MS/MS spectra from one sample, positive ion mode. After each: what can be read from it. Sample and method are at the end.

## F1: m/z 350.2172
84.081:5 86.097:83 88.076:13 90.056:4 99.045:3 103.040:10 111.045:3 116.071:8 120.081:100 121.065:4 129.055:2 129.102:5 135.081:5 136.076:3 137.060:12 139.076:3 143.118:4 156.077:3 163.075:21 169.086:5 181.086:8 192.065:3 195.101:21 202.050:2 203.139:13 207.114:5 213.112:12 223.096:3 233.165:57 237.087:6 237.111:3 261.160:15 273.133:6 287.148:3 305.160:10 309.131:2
Best ion formula, uncertain: C16H32NO7+. This ion alone may not settle the call. Confidence 0.68. RT 227 s.
Assigned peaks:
- 84.081 C5H10N+
- 86.097 C5H12N+
- 88.076 C4H10NO+
- 90.056 C3H8NO2+
- 103.040 C4H7O3+
- 116.071 C5H10NO2+
- 120.081 C8H10N+
- 135.081 C9H11O+
- 137.060 C8H9O2+
- 163.075 C10H11O2+ (C6H21NO5 lost)
- 169.086 C9H13O3+ (C7H19NO4 lost)
- 181.086 C10H13O3+ (C6H19NO4 lost)
- 273.133 C13H21O6+ (C3H11NO lost)
- 305.160 C14H25O7+ (C2H7N lost)

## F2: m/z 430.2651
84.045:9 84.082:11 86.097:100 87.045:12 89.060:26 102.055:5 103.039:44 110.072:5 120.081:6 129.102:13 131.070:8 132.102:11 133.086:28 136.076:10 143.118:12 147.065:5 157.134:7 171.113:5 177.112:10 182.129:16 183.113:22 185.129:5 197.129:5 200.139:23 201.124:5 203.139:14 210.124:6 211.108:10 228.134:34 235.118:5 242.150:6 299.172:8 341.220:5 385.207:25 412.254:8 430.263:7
Best ion formula, uncertain: C18H40NO10+. Confidence 0.83. RT 221 s.
Assigned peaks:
- 87.045 C4H7O2+
- 89.060 C4H9O2+
- 103.039 C4H7O3+
- 131.070 C6H11O3+
- 133.086 C6H13O3+
- 147.065 C6H11O4+
- 177.112 C8H17O4+
- 235.118 C10H19O6+ (C8H21NO4 lost)
- 299.172 C12H27O8+ (C6H13NO2 lost)
- 385.207 C16H33O10+ (C2H7N lost)
- 412.254 C18H38NO9+ (H2O lost)
- 430.263 C18H40NO10+ (precursor)

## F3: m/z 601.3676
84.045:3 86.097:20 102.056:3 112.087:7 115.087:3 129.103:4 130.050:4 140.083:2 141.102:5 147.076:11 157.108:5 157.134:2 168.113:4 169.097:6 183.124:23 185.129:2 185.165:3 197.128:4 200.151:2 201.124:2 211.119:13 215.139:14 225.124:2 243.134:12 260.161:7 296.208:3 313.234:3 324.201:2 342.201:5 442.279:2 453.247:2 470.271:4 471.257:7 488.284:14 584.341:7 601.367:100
Losses from the precursor: NH3 to 584.341. Fragments with one fitting formula: 169.097 C8H13N2O2+, 157.134 C8H17N2O+, 147.076 C5H11N2O3+, 141.102 C7H13N2O+, 140.083 C6H10N3O+, 130.050 C5H8NO3+, 129.103 C6H13N2O+, 115.087 C5H11N2O+, 112.087 C5H10N3+, 102.056 C4H8NO2+, 86.097 C5H12N+. Possible markers: 86.097 (leucine or isoleucine immonium). RT 233 s.

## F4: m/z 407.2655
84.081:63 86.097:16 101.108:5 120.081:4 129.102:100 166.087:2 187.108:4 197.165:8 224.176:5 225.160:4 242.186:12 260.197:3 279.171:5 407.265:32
C21H35N4O4+; most likely C21H34N4O4 as [M+H]+. No structure assigned. Class: Polypeptides. Confidence 0.98. RT 228 s.
Candidates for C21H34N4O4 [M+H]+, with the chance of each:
- Lys-Leu-Phe, CC(C)CC(NC(=O)C(N)CCCCN)C(=O)NC(Cc1ccccc1)C(=O)O 0.17
- Lys-Ile-Phe, CCC(C)C(NC(=O)C(N)CCCCN)C(=O)NC(Cc1ccccc1)C(=O)O 0.12
- Leu-Lys-Phe, CC(C)CC(N)C(=O)NC(CCCCN)C(=O)NC(Cc1ccccc1)C(=O)O 0.05
- something else 0.66
Assigned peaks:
- 84.081 C5H10N+
- 86.097 C5H12N+
- 101.108 C5H13N2+
- 129.102 C6H13N2O+
- 187.108 C8H15N2O3+
- 197.165 C11H21N2O+
- 224.176 C12H22N3O+ (C9H13NO3 lost)
- 242.186 C12H24N3O2+ (C9H11NO2 lost)
- 279.171 C15H23N2O3+ (C6H12N2O lost)
- 407.265 C21H35N4O4+ (precursor)

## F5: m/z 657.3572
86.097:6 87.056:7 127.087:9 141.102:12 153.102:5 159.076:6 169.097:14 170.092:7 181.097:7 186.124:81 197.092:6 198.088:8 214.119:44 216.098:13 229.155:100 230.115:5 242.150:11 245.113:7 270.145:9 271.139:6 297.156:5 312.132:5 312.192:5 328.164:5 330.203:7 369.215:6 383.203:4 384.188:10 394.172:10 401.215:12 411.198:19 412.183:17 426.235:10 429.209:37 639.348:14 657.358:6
Best ion formula, uncertain: C28H49N8O10+. Confidence 0.57. RT 237 s.
Assigned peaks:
- 86.097 C5H12N+
- 87.056 C3H7N2O+
- 127.087 C6H11N2O+
- 141.102 C7H13N2O+
- 153.102 C8H13N2O+
- 159.076 C6H11N2O3+
- 169.097 C8H13N2O2+
- 170.092 C7H12N3O2+
- 181.097 C9H13N2O2+
- 186.124 C8H16N3O2+
- 197.092 C9H13N2O3+
- 198.088 C8H12N3O3+
- 214.119 C9H16N3O3+
- 216.098 C8H14N3O4+
- 229.155 C11H21N2O3+
- 242.150 C11H20N3O3+
- 245.113 C10H17N2O5+
- 270.145 C12H20N3O4+
- 271.139 C10H23O8+
- 312.192 C15H26N3O4+
- 330.203 C15H28N3O5+
- 369.215 C17H29N4O5+
- 383.203 C15H31N2O9+
- 412.183 C17H26N5O7+
- 429.209 C17H29N6O7+
- 639.348 C28H47N8O9+ (H2O lost)
- 657.358 C28H49N8O10+ (precursor)

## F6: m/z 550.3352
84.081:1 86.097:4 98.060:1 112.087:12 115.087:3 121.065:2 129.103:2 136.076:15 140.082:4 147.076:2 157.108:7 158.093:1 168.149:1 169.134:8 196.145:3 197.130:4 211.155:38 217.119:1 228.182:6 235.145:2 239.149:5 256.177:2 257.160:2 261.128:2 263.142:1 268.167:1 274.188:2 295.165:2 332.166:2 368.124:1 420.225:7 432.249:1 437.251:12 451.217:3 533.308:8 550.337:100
Best ion formula, uncertain: C26H44N7O6+. Class: Polypeptides. Confidence 0.88. RT 225 s.
Candidates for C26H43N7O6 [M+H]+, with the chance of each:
- CC(C)CC(NC(=O)C(Cc1ccc(O)cc1)NC(=O)C(CCCN=C(N)N)NC(=O)C(N)C(C)C)C(=O)O 0.14
- something else 0.86
Assigned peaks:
- 86.097 C5H12N+
- 112.087 C5H10N3+
- 115.087 C5H11N2O+
- 121.065 C8H9O+
- 129.103 C6H13N2O+
- 136.076 C8H10NO+
- 140.082 C6H10N3O+
- 147.076 C5H11N2O3+
- 157.108 C6H13N4O+
- 169.134 C9H17N2O+
- 196.145 C10H18N3O+
- 197.130 C10H17N2O2+
- 211.155 C10H19N4O+
- 228.182 C10H22N5O+
- 235.145 C13H19N2O2+
- 239.149 C10H23O6+
- 256.177 C11H22N5O2+
- 261.128 C19H17O+
- 274.188 C11H24N5O3+
- 420.225 C20H30N5O5+ (C6H14N2O lost)
- 437.251 C20H33N6O5+ (C6H11NO lost)
- 533.308 C26H41N6O6+ (NH3 lost)
- 550.337 C26H44N7O6+ (precursor)

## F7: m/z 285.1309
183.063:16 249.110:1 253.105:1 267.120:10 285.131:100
Best ion formula, uncertain: C12H22NaO6+. This scan alone may not settle the call. Confidence 0.78. RT 228 s.
Assigned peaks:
- 183.063 C7H12NaO4+ (C5H10O2 lost)
- 267.120 C12H20NaO5+ (H2O lost)
- 285.131 C12H22NaO6+ (precursor)

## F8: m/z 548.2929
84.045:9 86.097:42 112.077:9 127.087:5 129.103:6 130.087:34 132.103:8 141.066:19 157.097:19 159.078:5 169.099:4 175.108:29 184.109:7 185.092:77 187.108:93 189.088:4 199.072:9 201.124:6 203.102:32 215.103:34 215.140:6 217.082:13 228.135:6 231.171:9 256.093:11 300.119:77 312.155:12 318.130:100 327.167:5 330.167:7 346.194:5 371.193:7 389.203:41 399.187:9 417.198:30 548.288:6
C23H42N5O10+; most likely C23H41N5O10 as [M+H]+. No structure assigned. Confidence 0.75. RT 228 s.
Assigned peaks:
- 84.045 C4H6NO+
- 86.097 C5H12N+
- 112.077 C6H10NO+
- 127.087 C6H11N2O+
- 129.103 C6H13N2O+
- 130.087 C6H12NO2+
- 132.103 C6H14NO2+
- 141.066 C6H9N2O2+
- 157.097 C7H13N2O2+
- 159.078 C6H11N2O3+
- 175.108 C7H15N2O3+
- 184.109 C8H14N3O2+
- 185.092 C8H13N2O3+
- 187.108 C8H15N2O3+
- 189.088 C7H13N2O4+
- 199.072 C8H11N2O4+
- 201.124 C9H17N2O3+
- 203.102 C8H15N2O4+
- 215.103 C9H15N2O4+
- 215.140 C10H19N2O3+
- 217.082 C8H13N2O5+
- 228.135 C10H18N3O3+
- 231.171 C11H23N2O3+
- 256.093 C10H14N3O5+
- 300.119 C12H18N3O6+
- 318.130 C12H20N3O7+
- 327.167 C14H23N4O5+
- 330.167 C14H24N3O6+
- 346.194 C10H28N5O8+
- 389.203 C16H29N4O7+ (C7H13NO3 lost)
- 399.187 C17H27N4O7+ (C6H15NO3 lost)
- 417.198 C17H29N4O8+ (C6H13NO2 lost)
- 548.288 C23H42N5O10+ (precursor)

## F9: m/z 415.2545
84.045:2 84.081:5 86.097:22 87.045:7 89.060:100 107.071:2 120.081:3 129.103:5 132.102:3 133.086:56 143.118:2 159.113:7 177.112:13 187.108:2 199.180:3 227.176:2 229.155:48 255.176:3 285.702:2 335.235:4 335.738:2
Fragments with one fitting formula: 159.113 C7H15N2O2+, 133.086 C6H13O3+, 89.060 C4H9O2+, 87.045 C4H7O2+, 86.097 C5H12N+. Possible markers: 133.086 (polyethylene glycol unit), 89.060 (polyethylene glycol unit), 86.097 (leucine or isoleucine immonium). RT 229 s.

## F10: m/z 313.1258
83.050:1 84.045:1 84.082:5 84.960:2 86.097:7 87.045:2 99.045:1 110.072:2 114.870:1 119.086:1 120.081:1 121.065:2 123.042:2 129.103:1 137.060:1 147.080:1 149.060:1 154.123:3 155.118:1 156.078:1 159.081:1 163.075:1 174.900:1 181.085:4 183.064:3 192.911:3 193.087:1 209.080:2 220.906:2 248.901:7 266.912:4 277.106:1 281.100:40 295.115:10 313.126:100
Losses from the precursor: H2O to 295.115, CH4O to 281.100, C5H8O4 to 181.085. Candidate ion formulas, none certain: C11H17N6O5+ (61% of fragment height). If right, neutral C11H16N6O5, [M+H]+. If C11H17N6O5+: main product ions: 295.115 C11H15N6O4+, 281.100 C10H13N6O4+, 110.072 C5H8N3+, 86.097 C5H12N+, 84.082 C5H10N+. RT 241 s.

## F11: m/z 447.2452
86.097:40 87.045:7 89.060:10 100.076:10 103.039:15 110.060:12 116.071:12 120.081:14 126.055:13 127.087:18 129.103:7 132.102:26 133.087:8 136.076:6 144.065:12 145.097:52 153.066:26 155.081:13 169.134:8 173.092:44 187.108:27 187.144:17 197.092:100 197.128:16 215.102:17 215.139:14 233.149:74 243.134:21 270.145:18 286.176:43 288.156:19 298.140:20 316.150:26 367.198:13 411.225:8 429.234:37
Best ion formula, uncertain: C19H35N4O8+. Confidence 0.70. RT 240 s.
Assigned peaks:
- 86.097 C5H12N+
- 87.045 C4H7O2+
- 89.060 C4H9O2+
- 100.076 C5H10NO+
- 103.039 C4H7O3+
- 110.060 C6H8NO+
- 116.071 C5H10NO2+
- 120.081 C8H10N+
- 126.055 C6H8NO2+
- 127.087 C6H11N2O+
- 129.103 C6H13N2O+
- 132.102 C6H14NO2+
- 133.087 C6H13O3+
- 136.076 C8H10NO+
- 144.065 C6H10NO3+
- 145.097 C6H13N2O2+
- 153.066 C7H9N2O2+
- 155.081 C7H11N2O2+
- 169.134 C9H17N2O+
- 173.092 C7H13N2O3+
- 187.108 C8H15N2O3+
- 187.144 C9H19N2O2+
- 197.092 C9H13N2O3+
- 197.128 C10H17N2O2+
- 215.102 C9H15N2O4+
- 215.139 C10H19N2O3+
- 233.149 C10H21N2O4+
- 243.134 C11H19N2O4+
- 270.145 C12H20N3O4+ (C7H15NO4 lost)
- 286.176 C13H24N3O4+ (C6H11NO4 lost)
- 288.156 C12H22N3O5+ (C7H13NO3 lost)
- 298.140 C13H20N3O5+ (C6H15NO3 lost)
- 316.150 C13H22N3O6+ (C6H13NO2 lost)
- 367.198 C17H27N4O5+ (C2H8O3 lost)
- 411.225 C19H31N4O6+ (2 H2O lost)
- 429.234 C19H33N4O7+ (H2O lost)

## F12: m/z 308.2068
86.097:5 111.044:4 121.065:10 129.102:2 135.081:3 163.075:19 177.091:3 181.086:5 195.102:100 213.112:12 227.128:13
C14H30NO6+; most likely C14H26O6 as [M+NH4]+. No structure assigned. Confidence 0.84. RT 230 s.
Assigned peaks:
- 121.065 C8H9O+ (C6H21NO5 lost)
- 163.075 C10H11O2+ (C4H19NO4 lost)
- 195.102 C11H15O3+ (C3H15NO3 lost)
- 213.112 C11H17O4+ (C3H13NO2 lost)
- 227.128 C12H19O4+ (C2H11NO2 lost)

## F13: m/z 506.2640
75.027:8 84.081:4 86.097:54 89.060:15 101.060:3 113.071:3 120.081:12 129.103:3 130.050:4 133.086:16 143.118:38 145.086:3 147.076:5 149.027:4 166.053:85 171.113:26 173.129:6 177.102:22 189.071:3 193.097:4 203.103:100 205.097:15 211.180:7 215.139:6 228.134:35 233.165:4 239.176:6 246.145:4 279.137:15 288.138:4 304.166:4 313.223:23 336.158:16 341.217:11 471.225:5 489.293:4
Fragments with one fitting formula: 173.129 C8H17N2O2+, 171.113 C8H15N2O2+, 143.118 C7H15N2O+, 133.086 C6H13O3+, 120.081 C8H10N+, 89.060 C4H9O2+, 86.097 C5H12N+. Possible markers: 133.086 (polyethylene glycol unit), 89.060 (polyethylene glycol unit), 86.097 (leucine or isoleucine immonium). RT 230 s.

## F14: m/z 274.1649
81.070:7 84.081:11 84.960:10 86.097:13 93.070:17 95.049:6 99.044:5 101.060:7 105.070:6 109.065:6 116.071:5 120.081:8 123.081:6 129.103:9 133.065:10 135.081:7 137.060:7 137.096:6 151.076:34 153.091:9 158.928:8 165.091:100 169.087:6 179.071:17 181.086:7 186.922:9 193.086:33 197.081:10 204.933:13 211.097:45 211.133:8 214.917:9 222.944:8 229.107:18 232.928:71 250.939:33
C13H24NO5+; most likely C13H20O5 as [M+NH4]+. No structure assigned. Confidence 0.83. RT 220 s.
Assigned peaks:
- 81.070 C6H9+ (C7H15NO5 lost)
- 93.070 C7H9+ (C6H15NO5 lost)
- 95.049 C6H7O+ (C7H17NO4 lost)
- 99.044 C5H7O2+ (C8H17NO3 lost)
- 101.060 C5H9O2+ (C8H15NO3 lost)
- 105.070 C8H9+ (C5H15NO5 lost)
- 109.065 C7H9O+ (C6H15NO4 lost)
- 123.081 C8H11O+ (C5H13NO4 lost)
- 133.065 C9H9O+ (C4H15NO4 lost)
- 135.081 C9H11O+ (C4H13NO4 lost)
- 137.060 C8H9O2+ (C5H15NO3 lost)
- 137.096 C9H13O+ (C4H11NO4 lost)
- 153.091 C9H13O2+ (C4H11NO3 lost)
- 165.091 C10H13O2+ (C3H11NO3 lost)
- 169.087 C9H13O3+ (C4H11NO2 lost)
- 179.071 C10H11O3+ (C3H13NO2 lost)
- 181.086 C10H13O3+ (C3H11NO2 lost)
- 193.086 C11H13O3+ (C2H11NO2 lost)
- 197.081 C10H13O4+ (C3H11NO lost)
- 211.097 C11H15O4+ (C2H9NO lost)
- 211.133 C12H19O3+ (CH5NO2 lost)
- 229.107 C11H17O5+ (C2H7N lost)

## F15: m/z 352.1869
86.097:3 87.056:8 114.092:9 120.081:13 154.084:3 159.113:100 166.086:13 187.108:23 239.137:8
C17H26N3O5+; most likely C17H25N3O5 as [M+H]+. No structure assigned. Class: Polypeptides. Confidence 1.00. RT 236 s.
Candidates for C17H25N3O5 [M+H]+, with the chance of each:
- Ser-Val-Phe, CC(C)C(NC(=O)C(N)CO)C(=O)NC(Cc1ccccc1)C(=O)O 0.24
- Val-Ser-Phe, CC(C)C(N)C(=O)NC(CO)C(=O)NC(Cc1ccccc1)C(=O)O 0.04
- something else 0.72
Assigned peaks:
- 87.056 C3H7N2O+
- 114.092 C6H12NO+
- 120.081 C8H10N+
- 159.113 C7H15N2O2+ (C10H11NO3 lost)
- 166.086 C9H12NO2+ (C8H14N2O3 lost)
- 187.108 C8H15N2O3+ (C9H11NO2 lost)

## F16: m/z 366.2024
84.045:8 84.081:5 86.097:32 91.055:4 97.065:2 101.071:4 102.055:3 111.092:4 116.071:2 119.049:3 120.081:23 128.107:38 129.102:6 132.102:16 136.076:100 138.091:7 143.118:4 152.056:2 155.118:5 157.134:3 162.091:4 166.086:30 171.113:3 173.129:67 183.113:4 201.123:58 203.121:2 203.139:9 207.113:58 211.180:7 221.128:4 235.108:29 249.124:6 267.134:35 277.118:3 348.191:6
Tentatively Thr-Val-Phe, CC(C)C(NC(=O)C(N)C(C)O)C(=O)NC(Cc1ccccc1)C(=O)O or a related isomer (C18H27N3O5, [M+H]+). Class: Polypeptides. This scan alone may not settle the call. Confidence 0.53. RT 238 s.
Candidates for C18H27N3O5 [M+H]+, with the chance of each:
- Thr-Val-Phe, CC(C)C(NC(=O)C(N)C(C)O)C(=O)NC(Cc1ccccc1)C(=O)O 0.53
- Val-Thr-Phe, CC(C)C(N)C(=O)NC(C(=O)NC(Cc1ccccc1)C(=O)O)C(C)O 0.03
- something else 0.44
Assigned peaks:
- 84.045 C4H6NO+
- 84.081 C5H10N+
- 86.097 C5H12N+
- 120.081 C8H10N+
- 128.107 C7H14NO+
- 129.102 C6H13N2O+
- 132.102 C6H14NO2+
- 136.076 C8H10NO+
- 138.091 C8H12NO+
- 155.118 C8H15N2O+
- 162.091 C10H12NO+
- 166.086 C9H12NO2+
- 173.129 C8H17N2O2+ (C10H11NO3 lost)
- 183.113 C9H15N2O2+ (C9H13NO3 lost)
- 201.123 C9H17N2O3+ (C9H11NO2 lost)
- 203.139 C9H19N2O3+ (C9H9NO2 lost)
- 207.113 C11H15N2O2+ (C7H13NO3 lost)
- 211.180 C12H23N2O+ (C6H5NO4 lost)
- 235.108 C12H15N2O3+ (C6H13NO2 lost)
- 249.124 C13H17N2O3+ (C5H11NO2 lost)
- 267.134 C13H19N2O4+ (C5H9NO lost)

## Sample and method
Source: Pseudo-nitzschia australis
Mass spectrometer: Q Exactive
Extract: 20% methanol
Method: Q Exactive, positive mode, top5 DDA
Material: cell extract
Dataset: Pseudonitzschia Cell Extracts 191228
Tags: Pseudo-Nitzschia, Metabolomics, GNPS
